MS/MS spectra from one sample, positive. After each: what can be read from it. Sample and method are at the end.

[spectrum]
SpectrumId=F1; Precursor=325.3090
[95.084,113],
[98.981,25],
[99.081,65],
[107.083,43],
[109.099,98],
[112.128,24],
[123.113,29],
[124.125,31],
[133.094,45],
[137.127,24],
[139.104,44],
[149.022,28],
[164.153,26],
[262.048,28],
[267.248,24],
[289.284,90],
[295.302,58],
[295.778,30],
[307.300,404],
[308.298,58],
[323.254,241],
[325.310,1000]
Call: C21H41O2+; most likely C21H40O2 as [M+H]+. No structure assigned. Retention time: 25.2 min.

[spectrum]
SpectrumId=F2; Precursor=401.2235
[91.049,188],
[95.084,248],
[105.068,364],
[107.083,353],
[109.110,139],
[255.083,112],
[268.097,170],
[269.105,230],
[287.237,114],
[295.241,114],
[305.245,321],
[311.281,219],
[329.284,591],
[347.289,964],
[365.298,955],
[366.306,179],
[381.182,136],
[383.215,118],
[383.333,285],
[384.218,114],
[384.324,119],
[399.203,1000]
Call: No formula scored well. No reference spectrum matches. Retention time: 24.9 min.

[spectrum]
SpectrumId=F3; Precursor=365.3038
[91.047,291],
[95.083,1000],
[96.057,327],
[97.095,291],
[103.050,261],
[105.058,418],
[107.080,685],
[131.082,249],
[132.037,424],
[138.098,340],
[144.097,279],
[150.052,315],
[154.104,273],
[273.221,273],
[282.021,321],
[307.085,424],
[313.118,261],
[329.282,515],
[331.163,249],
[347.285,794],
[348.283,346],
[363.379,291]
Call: Neutral losses: 2 H2O to 329.282. Low-mass fragments fit 107.080 C3H11N2O2+. No formula scored well. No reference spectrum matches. Retention time: 24.1 min.

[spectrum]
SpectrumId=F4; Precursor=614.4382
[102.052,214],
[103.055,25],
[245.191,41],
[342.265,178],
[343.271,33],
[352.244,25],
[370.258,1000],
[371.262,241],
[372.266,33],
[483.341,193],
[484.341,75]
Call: C32H60N3O8+; most likely C32H59N3O8 as [M+H]+. No structure assigned. Likely class: Polypeptides. Confidence 0.79. Retention time: 24.6 min.

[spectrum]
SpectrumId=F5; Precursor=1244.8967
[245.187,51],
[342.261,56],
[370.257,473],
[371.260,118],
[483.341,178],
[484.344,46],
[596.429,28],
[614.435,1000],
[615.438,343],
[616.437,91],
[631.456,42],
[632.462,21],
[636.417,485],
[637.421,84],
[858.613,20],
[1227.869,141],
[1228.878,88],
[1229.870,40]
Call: Neutral losses: NH3 to 1227.869. Best ion formula, uncertain: C64H122N7O16+. This ion alone may not settle the call. Much of the strong signal is not assigned to this ion. Retention time: 24.7 min.

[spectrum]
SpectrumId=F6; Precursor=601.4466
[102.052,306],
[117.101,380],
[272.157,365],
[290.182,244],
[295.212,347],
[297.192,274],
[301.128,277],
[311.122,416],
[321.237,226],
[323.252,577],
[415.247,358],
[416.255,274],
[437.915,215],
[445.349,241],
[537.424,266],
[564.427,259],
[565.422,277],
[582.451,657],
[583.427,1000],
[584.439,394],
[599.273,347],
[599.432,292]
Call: Neutral losses: 2 H2O to 565.422. Low-mass fragments fit 117.101 C5H13N2O+. No formula scored well. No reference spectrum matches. Retention time: 25.8 min.

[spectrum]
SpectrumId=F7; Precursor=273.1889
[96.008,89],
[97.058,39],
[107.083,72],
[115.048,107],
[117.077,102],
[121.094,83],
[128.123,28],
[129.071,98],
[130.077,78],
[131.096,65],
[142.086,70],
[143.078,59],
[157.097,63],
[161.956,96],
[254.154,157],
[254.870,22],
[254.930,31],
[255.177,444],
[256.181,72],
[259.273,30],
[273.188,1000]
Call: Neutral losses: H2O to 255.177. No formula scored well. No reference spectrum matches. Retention time: 24.5 min.

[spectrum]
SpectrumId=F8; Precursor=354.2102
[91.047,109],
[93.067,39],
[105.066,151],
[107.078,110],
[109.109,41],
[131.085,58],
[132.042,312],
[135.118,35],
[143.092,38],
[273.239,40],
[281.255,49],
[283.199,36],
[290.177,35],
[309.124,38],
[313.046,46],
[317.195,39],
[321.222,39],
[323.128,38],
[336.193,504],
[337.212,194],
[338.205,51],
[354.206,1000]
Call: Low-mass fragments fit 131.085 C10H11+. No formula scored well. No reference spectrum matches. Retention time: 24.2 min.

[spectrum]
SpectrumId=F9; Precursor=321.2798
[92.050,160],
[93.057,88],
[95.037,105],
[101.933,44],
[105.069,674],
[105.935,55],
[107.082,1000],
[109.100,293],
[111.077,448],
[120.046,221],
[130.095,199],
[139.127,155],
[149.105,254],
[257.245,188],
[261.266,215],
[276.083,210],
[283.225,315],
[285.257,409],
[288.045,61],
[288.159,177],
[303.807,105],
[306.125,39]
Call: Neutral losses: 2 H2O to 285.257. Best ion formula, uncertain: C21H37O2+. This ion alone may not settle the call. Much of the strong signal is not assigned to this ion. Retention time: 24.4 min.

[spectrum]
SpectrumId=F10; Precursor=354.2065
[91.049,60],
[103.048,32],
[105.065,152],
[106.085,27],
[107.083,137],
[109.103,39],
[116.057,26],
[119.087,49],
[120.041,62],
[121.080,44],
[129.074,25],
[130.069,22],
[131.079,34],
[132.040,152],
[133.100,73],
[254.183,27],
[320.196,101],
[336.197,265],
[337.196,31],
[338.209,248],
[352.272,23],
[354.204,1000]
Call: Best ion formula, uncertain: C22H28NO3+. Retention time: 24.2 min.

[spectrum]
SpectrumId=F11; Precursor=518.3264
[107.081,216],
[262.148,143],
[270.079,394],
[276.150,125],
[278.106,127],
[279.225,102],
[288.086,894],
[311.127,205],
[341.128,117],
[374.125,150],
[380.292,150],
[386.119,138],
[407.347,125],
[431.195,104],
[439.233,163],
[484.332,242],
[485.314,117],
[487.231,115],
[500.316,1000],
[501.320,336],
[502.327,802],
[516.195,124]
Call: Neutral losses: H2O to 500.316. Low-mass fragments fit 107.081 C3H11N2O2+. No formula scored well. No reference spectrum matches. Retention time: 24.3 min.

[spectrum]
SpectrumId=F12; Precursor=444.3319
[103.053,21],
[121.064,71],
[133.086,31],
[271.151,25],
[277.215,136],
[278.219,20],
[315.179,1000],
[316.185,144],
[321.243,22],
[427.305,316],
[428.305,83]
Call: Neutral losses: NH3 to 427.305. [M+NH4]+ of C24H42O6, probably CC(C)(C)CC(C)(C)c1ccc(OCCOCCOCCOCCOCCO)cc1. Confidence 0.74. Retention time: 24.0 min.
Ranked candidates for C24H42O6 [M+NH4]+: CC(C)(C)CC(C)(C)c1ccc(OCCOCCOCCOCCOCCO)cc1, p=74%; none of these, p=26%

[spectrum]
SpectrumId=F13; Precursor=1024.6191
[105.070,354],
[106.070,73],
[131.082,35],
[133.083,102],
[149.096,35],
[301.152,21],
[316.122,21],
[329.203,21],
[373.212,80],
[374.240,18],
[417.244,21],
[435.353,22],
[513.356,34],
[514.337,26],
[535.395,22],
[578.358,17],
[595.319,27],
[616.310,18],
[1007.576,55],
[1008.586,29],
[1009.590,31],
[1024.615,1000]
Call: Low-mass fragments fit 149.096 C10H13O+, 105.070 C8H9+. No formula scored well. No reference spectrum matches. Retention time: 23.6 min.

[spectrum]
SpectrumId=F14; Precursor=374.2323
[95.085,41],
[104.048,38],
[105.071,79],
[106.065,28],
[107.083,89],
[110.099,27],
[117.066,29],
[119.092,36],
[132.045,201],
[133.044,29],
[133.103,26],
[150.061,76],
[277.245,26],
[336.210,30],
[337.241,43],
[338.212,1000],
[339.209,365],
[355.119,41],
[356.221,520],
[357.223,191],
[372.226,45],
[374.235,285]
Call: Neutral losses: H2O to 356.221, 2 H2O to 338.212. C22H32NO4+; most likely C22H31NO4 as [M+H]+. No structure assigned. Confidence 0.73. Retention time: 25.3 min.

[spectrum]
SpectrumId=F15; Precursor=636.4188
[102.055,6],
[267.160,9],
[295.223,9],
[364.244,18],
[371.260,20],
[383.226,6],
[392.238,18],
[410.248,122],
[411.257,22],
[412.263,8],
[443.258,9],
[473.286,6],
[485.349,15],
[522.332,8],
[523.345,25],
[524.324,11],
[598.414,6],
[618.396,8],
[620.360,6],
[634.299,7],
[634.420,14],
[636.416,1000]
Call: C32H59N3NaO8+; most likely C32H59N3O8 as [M+Na]+. No structure assigned. This ion alone may not settle the call. Confidence 0.74. Retention time: 24.6 min.

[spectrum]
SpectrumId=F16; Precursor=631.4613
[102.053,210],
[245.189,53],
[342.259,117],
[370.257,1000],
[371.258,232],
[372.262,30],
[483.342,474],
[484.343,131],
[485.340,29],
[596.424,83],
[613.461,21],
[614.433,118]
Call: Neutral losses: NH3 to 614.433. Best ion formula, uncertain: C32H63N4O8+. Confidence 0.60. Retention time: 24.7 min.

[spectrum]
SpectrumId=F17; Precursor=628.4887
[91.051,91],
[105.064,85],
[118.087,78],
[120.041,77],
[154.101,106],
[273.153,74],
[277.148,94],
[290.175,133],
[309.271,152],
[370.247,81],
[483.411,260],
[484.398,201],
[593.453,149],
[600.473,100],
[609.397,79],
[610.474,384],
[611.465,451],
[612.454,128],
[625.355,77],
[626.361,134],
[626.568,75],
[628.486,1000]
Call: Neutral losses: H2O to 610.474. Low-mass fragments fit 118.087 C5H12NO2+, 105.064 C3H9N2O2+. No formula scored well. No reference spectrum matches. Retention time: 25.4 min.

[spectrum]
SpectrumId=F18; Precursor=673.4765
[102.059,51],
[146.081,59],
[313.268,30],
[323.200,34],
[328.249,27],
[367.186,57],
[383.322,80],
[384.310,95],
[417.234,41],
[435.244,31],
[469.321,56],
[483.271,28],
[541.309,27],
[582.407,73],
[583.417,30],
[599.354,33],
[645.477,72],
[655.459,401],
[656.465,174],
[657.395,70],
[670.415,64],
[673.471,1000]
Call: Neutral losses: CO to 645.477. Low-mass fragments fit 146.081 C6H12NO3+. No formula scored well. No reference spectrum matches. Retention time: 23.7 min.

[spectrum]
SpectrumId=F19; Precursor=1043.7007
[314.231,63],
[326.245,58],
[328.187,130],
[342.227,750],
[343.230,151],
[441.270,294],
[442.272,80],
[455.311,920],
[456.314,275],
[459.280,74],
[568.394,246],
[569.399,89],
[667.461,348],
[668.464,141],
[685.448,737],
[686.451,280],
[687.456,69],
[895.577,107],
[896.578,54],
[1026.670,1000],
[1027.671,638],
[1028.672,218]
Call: Neutral losses: NH3 to 1026.670. Best ion formula, uncertain: C51H95N8O14+. This ion alone may not settle the call. Confidence 0.89. Retention time: 25.3 min.

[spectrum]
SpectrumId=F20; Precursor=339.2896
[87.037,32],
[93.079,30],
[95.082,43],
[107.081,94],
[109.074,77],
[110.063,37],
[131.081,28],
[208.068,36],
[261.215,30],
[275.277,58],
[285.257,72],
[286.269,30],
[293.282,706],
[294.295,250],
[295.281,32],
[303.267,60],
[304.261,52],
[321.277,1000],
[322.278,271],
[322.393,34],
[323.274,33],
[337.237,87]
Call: Neutral losses: H2O to 321.277, CH2O2 to 293.282. C21H39O3+; most likely C21H38O3 as [M+H]+. No structure assigned. Confidence 0.82. Retention time: 24.3 min.
Ranked candidates for C21H38O3 [M+H]+: 3-hexadecylidene-4-hydroxy-5-methyloxolan-2-one, CCCCCCCCCCCCCCCC=C1C(=O)OC(C)C1O, p=9%; 3-hexadecyl-5-hydroxy-5-methylfuran-2-one, CCCCCCCCCCCCCCCCC1=CC(C)(O)OC1=O, p=6%; none of these, p=85%

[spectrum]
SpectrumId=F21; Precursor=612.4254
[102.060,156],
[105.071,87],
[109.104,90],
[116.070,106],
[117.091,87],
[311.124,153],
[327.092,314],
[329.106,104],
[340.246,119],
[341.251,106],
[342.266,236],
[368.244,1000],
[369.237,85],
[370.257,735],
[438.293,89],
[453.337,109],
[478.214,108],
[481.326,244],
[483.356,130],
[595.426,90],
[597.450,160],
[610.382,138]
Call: Low-mass fragments fit 116.070 C5H10NO2+. No formula scored well. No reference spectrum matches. Retention time: 25.2 min.

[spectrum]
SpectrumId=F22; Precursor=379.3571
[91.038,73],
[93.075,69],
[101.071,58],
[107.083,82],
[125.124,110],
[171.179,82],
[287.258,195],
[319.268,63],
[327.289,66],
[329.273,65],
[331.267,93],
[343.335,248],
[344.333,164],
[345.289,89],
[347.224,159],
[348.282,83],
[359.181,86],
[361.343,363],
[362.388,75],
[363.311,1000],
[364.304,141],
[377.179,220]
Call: Neutral losses: H2O to 361.343, 2 H2O to 343.335. Low-mass fragments fit 101.071 C4H9N2O+, 91.038 C3H7O3+. No formula scored well. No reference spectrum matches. Retention time: 25.6 min.

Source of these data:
Organism or sample type: Streptomyces
MS platform: micrOTOF-Q II
Material: bacterial culture extract
Insecticidal activity class: C
Medium: A1 liquid medium
Extract: ethyl acetate
Method: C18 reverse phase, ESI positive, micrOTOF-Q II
Setting: deep sea
Study: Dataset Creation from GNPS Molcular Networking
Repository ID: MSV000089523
